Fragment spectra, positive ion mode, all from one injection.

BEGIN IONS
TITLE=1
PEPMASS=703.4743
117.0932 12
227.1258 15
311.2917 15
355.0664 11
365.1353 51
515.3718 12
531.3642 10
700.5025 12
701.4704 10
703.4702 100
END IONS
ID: Not annotated. Eluted at 10.0 min.

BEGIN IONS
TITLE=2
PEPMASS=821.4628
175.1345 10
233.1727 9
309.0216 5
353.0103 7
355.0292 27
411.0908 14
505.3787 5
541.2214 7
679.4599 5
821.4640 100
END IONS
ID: Ion formula probably C42H70NaO14+. This scan alone may not settle the call. Eluted at 10.1 min.
Peaks:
- 821.4640: C42H70NaO14+ precursor
- 541.2214: C24H38NaO12+
- 411.0908: C18H19O11+
- 355.0292: C14H11O11+
- 353.0103: C12H10NaO11+

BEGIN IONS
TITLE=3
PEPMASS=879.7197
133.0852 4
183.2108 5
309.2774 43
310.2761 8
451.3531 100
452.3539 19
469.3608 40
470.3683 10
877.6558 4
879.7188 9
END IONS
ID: Ion formula probably C58H96NaO4+. Eluted at 10.1 min.
Peaks:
- 879.7188: C58H96NaO4+ precursor
- 451.3531: C29H48NaO2+
- 309.2774: C20H37O2+
- 183.2108: C13H27+

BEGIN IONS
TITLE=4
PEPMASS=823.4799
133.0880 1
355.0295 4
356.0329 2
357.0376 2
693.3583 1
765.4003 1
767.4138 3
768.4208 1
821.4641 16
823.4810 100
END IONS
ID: Ion formula probably C42H72NaO14+. This scan alone may not settle the call. Eluted at 10.1 min.

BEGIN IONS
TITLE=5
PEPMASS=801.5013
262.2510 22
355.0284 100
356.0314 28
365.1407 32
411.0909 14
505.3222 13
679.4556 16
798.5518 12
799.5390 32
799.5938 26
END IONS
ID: Ion formula probably C42H73O14+. This ion alone may not settle the call. Eluted at 10.2 min.

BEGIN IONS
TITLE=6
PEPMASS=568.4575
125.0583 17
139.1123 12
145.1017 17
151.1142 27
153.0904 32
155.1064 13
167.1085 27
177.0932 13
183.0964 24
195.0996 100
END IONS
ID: Composition C33H62NO6+; not identified further. This scan alone may not settle the call. Eluted at 10.2 min.

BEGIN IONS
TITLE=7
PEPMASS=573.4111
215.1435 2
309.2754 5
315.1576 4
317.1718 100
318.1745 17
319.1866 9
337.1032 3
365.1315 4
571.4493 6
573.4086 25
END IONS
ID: C33H58NaO6+; most likely C33H58O6 as [M+Na]+. No structure assigned. Eluted at 10.2 min.
Peaks:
- 573.4086: C33H58NaO6+ precursor
- 319.1866: C17H28NaO4+
- 317.1718: C17H26NaO4+
- 309.2754: C18H38NaO2+

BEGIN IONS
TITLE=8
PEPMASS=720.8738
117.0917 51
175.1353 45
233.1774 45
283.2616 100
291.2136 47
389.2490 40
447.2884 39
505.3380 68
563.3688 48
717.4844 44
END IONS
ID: Unassigned. Eluted at 10.2 min.

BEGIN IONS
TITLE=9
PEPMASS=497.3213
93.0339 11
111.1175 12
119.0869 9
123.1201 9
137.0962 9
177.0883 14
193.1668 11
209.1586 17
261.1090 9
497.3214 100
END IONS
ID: Ion formula probably C29H46NaO5+. This ion alone may not settle the call. Eluted at 10.2 min.

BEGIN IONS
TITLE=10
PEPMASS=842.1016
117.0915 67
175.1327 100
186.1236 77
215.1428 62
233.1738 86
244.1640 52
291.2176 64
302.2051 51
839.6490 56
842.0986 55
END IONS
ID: By mass alone: 117.0915 C6H13O2+. Eluted at 10.2 min.

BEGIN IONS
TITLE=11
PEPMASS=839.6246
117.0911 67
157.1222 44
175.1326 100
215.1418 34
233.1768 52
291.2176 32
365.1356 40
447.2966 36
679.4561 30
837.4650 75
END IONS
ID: By mass alone: 157.1222 C9H17O2+, 117.0911 C6H13O2+. Eluted at 10.2 min.

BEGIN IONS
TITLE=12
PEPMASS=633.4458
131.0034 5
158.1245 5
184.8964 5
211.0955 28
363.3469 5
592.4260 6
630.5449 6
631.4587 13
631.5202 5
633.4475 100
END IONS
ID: Composition C39H62NaO5+; not identified further. This ion alone may not settle the call. Eluted at 10.3 min.

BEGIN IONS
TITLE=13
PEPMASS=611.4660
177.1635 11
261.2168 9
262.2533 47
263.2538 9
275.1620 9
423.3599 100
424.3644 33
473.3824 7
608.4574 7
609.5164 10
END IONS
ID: Composition C39H63O5+; not identified further. This scan alone may not settle the call. Eluted at 10.3 min.
Peaks:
- 423.3599: C30H47O+
- 275.1620: C17H23O3+
- 177.1635: C13H21+

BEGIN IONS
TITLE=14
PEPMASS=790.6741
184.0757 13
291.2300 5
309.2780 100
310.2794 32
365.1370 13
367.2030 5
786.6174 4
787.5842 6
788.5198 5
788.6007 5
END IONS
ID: Ion formula probably C45H92NO9+. This ion alone may not settle the call. Eluted at 10.3 min.
Peaks:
- 309.2780: C20H37O2+
- 291.2300: C19H31O2+
- 184.0757: C12H10NO+

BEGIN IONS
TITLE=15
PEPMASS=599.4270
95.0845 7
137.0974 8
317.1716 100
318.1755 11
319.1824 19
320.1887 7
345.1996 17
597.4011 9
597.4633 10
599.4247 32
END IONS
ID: Ion formula probably C35H60NaO6+. Eluted at 10.3 min.
Peaks:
- 599.4247: C35H60NaO6+ precursor
- 317.1716: C17H26NaO4+
- 95.0845: C7H11+

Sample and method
Sample origin: Homo sapiens
MS platform: maXis
Study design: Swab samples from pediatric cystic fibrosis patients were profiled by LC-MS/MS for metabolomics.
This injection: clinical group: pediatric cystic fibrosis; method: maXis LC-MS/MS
Dataset: Pediatric CF samples
